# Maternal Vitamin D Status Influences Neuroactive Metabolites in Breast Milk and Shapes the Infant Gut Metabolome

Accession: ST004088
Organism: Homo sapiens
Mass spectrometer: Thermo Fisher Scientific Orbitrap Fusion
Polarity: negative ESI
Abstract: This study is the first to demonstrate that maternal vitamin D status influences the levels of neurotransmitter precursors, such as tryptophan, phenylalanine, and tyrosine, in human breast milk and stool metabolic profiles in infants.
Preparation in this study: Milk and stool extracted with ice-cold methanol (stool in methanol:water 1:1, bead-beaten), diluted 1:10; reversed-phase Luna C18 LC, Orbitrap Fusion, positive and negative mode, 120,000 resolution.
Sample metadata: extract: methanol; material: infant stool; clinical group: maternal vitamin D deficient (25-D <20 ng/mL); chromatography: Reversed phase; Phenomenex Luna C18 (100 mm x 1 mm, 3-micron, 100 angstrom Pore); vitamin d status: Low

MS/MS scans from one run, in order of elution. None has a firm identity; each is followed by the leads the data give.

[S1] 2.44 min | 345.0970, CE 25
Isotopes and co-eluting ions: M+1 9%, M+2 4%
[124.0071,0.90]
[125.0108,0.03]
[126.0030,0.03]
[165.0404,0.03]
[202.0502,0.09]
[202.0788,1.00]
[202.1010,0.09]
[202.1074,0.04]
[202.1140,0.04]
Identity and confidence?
Candidate ion formulas, none certain: C17H12F3N4O- (score 0.10, explains 54%).

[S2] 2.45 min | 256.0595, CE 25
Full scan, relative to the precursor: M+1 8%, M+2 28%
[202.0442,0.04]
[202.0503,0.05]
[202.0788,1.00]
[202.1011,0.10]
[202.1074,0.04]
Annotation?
The ion is C8H15ClNO6-. Another ion of the same compound would help confirm this. Much of the strong signal is not assigned to this ion.

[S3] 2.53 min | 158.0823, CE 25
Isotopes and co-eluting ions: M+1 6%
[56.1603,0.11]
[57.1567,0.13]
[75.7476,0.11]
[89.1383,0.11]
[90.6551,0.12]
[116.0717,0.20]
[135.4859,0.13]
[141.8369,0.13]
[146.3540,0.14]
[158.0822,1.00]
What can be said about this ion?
Ion formula probably C7H12NO3-. This scan alone may not settle the call.
